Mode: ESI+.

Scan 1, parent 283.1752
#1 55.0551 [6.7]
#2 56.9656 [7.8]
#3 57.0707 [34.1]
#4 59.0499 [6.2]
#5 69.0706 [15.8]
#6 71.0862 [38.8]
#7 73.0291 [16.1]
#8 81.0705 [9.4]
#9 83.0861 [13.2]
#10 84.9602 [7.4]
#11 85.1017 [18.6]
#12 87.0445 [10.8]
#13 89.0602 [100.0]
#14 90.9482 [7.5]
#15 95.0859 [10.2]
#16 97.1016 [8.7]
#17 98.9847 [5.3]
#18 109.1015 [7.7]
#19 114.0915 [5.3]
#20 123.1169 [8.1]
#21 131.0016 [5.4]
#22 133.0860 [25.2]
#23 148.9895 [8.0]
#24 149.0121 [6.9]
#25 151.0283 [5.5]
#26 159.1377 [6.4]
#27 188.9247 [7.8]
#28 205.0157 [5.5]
Low-mass fragments fit 89.0602 C4H9O2+, 85.1017 C6H13+, 83.0861 C6H11+, 81.0705 C6H9+, 73.0291 C3H5O2+, 71.0862 C5H11+, 69.0706 C5H9+, 59.0499 C3H7O+, 57.0707 C4H9+, 55.0551 C4H7+. Often a marker: 89.0602 (polyethylene glycol unit); isomers are possible. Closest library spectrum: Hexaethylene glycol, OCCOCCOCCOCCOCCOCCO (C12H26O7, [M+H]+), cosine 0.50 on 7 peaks; too weak to name it. It comes off at 3.3 min.

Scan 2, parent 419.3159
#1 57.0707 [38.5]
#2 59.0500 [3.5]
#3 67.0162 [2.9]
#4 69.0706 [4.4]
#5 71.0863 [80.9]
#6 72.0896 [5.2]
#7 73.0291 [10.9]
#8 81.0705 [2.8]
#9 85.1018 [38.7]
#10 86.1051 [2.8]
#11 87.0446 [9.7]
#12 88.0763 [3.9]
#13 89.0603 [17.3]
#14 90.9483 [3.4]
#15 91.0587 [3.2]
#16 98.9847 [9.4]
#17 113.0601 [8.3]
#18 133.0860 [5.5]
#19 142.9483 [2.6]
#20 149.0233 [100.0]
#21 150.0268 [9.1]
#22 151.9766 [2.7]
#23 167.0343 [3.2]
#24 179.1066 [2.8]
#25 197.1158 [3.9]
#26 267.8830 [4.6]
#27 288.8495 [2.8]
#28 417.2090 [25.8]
Low-mass fragments fit 113.0601 C6H9O2+, 89.0603 C4H9O2+, 87.0446 C4H7O2+, 85.1018 C6H13+, 73.0291 C3H5O2+, 71.0863 C5H11+, 57.0707 C4H9+. Often a marker: 89.0603 (polyethylene glycol unit); isomers are possible. It comes off at 3.3 min.

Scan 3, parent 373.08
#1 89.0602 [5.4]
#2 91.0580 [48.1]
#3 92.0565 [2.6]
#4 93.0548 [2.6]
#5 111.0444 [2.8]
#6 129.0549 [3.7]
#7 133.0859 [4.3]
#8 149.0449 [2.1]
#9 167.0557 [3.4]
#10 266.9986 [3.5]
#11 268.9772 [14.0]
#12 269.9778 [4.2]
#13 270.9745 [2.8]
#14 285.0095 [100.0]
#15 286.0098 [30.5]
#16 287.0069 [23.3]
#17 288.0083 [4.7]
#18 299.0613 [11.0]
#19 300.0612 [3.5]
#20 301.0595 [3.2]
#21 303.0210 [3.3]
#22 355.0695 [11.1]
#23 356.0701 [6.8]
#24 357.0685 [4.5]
Likely siloxane background ion. Confidence 0.95. It comes off at 3.3 min.

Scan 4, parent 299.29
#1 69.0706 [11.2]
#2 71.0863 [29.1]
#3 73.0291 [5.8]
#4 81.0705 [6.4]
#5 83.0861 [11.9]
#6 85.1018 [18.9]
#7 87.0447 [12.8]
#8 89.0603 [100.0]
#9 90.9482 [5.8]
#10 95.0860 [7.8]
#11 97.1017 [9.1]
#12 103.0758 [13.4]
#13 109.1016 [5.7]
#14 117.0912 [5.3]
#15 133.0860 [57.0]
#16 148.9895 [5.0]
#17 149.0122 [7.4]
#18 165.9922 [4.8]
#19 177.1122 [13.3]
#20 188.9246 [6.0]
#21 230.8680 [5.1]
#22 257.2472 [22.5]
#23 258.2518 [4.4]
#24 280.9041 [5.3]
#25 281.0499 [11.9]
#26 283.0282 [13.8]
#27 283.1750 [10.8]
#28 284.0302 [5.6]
Low-mass fragments fit 97.1017 C7H13+, 95.0860 C7H11+, 89.0603 C4H9O2+, 87.0447 C4H7O2+, 85.1018 C6H13+, 83.0861 C6H11+, 81.0705 C6H9+, 73.0291 C3H5O2+, 71.0863 C5H11+, 69.0706 C5H9+. Often a marker: 89.0603 (polyethylene glycol unit); isomers are possible. It comes off at 3.3 min.

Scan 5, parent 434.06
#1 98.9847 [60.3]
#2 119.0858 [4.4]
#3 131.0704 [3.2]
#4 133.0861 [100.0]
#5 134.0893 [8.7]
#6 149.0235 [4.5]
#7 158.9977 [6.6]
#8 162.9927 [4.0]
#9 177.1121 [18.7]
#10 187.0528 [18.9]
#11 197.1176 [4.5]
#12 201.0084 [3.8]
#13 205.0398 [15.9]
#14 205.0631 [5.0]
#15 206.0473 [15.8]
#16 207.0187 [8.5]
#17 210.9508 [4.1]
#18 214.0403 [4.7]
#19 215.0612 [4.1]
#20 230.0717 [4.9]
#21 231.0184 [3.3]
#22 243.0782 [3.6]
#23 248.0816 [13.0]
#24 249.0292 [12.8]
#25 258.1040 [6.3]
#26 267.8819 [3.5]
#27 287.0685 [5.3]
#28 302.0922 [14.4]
No confident match or formula. It comes off at 3.3 min.

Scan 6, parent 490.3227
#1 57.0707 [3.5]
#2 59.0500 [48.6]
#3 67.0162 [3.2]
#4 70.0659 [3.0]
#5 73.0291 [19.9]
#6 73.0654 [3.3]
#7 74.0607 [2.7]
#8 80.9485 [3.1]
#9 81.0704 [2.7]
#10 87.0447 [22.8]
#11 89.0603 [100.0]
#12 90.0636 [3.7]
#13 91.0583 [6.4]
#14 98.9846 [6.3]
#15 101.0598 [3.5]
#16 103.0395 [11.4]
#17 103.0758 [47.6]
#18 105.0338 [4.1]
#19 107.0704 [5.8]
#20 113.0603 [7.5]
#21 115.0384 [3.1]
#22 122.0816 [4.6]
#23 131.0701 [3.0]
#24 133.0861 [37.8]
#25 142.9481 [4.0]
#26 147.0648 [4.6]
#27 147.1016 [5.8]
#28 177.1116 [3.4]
Low-mass fragments fit 113.0603 C6H9O2+, 107.0704 C4H11O3+, 103.0758 C5H11O2+, 103.0395 C4H7O3+, 89.0603 C4H9O2+, 87.0447 C4H7O2+, 73.0291 C3H5O2+, 59.0500 C3H7O+. Often a marker: 89.0603 (polyethylene glycol unit); isomers are possible. It comes off at 3.3 min.

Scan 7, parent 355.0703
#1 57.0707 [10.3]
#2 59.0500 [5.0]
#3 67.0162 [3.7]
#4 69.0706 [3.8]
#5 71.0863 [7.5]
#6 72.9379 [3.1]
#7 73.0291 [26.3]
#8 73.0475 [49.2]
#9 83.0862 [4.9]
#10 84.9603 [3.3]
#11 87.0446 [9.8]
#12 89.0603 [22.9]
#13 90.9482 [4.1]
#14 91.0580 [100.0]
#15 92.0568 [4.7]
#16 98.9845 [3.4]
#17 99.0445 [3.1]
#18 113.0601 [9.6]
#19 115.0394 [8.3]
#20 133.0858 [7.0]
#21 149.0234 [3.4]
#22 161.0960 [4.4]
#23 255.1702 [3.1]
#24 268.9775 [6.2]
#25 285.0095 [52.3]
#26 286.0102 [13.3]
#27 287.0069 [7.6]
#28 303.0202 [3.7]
Low-mass fragments fit 115.0394 C5H7O3+, 113.0601 C6H9O2+, 89.0603 C4H9O2+, 87.0446 C4H7O2+, 73.0291 C3H5O2+, 71.0863 C5H11+, 57.0707 C4H9+. Often a marker: 89.0603 (polyethylene glycol unit); isomers are possible. It comes off at 3.3 min.

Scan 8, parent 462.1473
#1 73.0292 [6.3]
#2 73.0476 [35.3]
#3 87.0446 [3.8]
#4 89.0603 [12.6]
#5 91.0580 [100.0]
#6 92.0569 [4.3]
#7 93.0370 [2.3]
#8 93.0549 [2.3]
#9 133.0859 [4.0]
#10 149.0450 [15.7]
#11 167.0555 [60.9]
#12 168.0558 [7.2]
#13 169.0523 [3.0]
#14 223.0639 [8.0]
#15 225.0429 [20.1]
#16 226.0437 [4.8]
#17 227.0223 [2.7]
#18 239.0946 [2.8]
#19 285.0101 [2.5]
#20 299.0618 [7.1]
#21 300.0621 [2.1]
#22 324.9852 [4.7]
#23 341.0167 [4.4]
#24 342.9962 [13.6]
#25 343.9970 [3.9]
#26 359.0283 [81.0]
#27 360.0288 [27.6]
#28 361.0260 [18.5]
Likely siloxane background ion. Confidence 0.95. It comes off at 3.3 min.

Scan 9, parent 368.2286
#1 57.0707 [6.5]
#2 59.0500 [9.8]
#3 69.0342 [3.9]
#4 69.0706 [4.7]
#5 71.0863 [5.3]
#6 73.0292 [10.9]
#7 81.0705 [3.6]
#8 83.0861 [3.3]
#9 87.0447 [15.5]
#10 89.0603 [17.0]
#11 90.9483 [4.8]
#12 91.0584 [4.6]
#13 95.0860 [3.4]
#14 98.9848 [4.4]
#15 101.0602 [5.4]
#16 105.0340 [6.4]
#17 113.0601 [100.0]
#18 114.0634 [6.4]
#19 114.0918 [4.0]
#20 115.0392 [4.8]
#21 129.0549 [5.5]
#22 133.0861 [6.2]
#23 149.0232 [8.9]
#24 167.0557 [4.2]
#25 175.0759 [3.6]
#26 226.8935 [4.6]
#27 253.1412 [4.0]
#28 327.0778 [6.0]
Low-mass fragments fit 113.0601 C6H9O2+, 101.0602 C5H9O2+, 89.0603 C4H9O2+, 87.0447 C4H7O2+, 73.0292 C3H5O2+, 71.0863 C5H11+, 59.0500 C3H7O+, 57.0707 C4H9+. Often a marker: 89.0603 (polyethylene glycol unit); isomers are possible. It comes off at 3.3 min.

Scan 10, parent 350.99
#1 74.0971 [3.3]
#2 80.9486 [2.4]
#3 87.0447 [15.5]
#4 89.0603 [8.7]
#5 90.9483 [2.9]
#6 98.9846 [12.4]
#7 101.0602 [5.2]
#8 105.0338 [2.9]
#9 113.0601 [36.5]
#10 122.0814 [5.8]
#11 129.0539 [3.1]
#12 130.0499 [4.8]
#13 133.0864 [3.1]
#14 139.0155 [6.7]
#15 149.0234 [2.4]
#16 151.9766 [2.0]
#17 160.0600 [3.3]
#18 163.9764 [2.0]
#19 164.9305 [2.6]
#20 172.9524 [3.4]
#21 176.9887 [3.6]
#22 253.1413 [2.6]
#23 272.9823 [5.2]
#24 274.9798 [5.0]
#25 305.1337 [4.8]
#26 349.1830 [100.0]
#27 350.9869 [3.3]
Low-mass fragments fit 122.0814 C4H12NO3+, 113.0601 C6H9O2+, 101.0602 C5H9O2+, 89.0603 C4H9O2+, 87.0447 C4H7O2+. It comes off at 3.3 min.

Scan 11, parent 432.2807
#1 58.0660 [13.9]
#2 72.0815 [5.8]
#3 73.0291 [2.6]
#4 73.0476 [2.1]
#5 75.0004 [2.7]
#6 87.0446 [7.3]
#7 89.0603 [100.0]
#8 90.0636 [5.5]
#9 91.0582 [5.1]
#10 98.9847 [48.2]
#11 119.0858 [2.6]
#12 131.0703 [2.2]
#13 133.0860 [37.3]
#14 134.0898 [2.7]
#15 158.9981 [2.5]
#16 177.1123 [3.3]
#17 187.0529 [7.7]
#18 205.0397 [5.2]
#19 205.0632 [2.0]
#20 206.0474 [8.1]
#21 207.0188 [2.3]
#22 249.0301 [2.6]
Low-mass fragments fit 89.0603 C4H9O2+, 87.0446 C4H7O2+, 72.0815 C4H10N+, 58.0660 C3H8N+. Often a marker: 89.0603 (polyethylene glycol unit); isomers are possible. It comes off at 3.3 min.

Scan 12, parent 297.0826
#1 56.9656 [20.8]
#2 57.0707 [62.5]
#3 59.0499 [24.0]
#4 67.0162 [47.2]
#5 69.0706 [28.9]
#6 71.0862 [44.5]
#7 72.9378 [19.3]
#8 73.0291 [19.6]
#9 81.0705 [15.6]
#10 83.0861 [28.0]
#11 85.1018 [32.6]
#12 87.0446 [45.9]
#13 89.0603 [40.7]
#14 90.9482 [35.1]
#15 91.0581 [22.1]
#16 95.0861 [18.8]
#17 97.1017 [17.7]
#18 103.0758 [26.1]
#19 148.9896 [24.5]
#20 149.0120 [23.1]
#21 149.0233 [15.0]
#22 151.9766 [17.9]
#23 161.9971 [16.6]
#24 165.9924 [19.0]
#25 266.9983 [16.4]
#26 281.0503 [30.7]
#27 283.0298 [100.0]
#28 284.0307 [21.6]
Low-mass fragments fit 103.0758 C5H11O2+, 95.0861 C7H11+, 89.0603 C4H9O2+, 87.0446 C4H7O2+, 85.1018 C6H13+, 83.0861 C6H11+, 81.0705 C6H9+, 73.0291 C3H5O2+, 71.0862 C5H11+, 69.0706 C5H9+, 59.0499 C3H7O+, 57.0707 C4H9+. Often a marker: 89.0603 (polyethylene glycol unit); isomers are possible. It comes off at 3.2 min.

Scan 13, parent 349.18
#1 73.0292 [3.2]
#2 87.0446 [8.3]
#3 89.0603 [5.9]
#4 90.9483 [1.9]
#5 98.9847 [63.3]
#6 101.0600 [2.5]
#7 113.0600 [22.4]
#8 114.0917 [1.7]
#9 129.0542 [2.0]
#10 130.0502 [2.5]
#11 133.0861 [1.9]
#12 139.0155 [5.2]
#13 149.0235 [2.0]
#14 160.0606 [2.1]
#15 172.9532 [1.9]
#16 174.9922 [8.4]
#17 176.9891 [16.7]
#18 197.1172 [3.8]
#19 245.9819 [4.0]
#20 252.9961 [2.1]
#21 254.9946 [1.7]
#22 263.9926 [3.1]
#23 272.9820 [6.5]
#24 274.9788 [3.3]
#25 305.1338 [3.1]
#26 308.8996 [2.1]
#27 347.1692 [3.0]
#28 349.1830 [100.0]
Low-mass fragments fit 113.0600 C6H9O2+, 89.0603 C4H9O2+, 87.0446 C4H7O2+, 73.0292 C3H5O2+. It comes off at 3.2 min.

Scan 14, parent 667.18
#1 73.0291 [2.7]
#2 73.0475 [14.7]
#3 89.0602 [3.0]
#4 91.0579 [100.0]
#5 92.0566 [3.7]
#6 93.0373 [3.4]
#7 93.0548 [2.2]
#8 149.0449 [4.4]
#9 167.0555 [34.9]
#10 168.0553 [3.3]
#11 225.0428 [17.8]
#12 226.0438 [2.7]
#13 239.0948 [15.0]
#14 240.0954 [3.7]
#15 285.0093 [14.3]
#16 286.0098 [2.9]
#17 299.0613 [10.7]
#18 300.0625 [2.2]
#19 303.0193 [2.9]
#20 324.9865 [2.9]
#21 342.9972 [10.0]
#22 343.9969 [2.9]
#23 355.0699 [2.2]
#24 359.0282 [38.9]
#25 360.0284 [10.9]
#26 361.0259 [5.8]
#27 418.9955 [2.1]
Likely siloxane background ion. Confidence 0.95. It comes off at 3.3 min.

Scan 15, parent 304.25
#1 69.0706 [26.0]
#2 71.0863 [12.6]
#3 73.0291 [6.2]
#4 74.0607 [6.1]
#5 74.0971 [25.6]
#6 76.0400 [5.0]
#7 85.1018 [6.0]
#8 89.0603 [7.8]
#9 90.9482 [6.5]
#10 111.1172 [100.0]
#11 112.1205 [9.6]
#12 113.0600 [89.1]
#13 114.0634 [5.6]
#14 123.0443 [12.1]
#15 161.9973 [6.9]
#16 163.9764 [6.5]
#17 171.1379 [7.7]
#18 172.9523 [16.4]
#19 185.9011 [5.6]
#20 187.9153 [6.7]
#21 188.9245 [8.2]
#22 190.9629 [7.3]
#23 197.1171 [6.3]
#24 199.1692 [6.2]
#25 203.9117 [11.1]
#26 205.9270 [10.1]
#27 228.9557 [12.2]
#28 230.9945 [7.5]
Low-mass fragments fit 111.1172 C8H15+, 89.0603 C4H9O2+, 85.1018 C6H13+, 76.0400 C2H6NO2+, 74.0971 C4H12N+, 74.0607 C3H8NO+, 73.0291 C3H5O2+, 71.0863 C5H11+, 69.0706 C5H9+. It comes off at 3.3 min.

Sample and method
Source: Theonella swinhoei
MS platform: Q Exactive
Preparation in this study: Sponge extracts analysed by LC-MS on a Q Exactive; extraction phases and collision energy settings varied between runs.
Dataset: Theonella swinhoei (white chemotype)
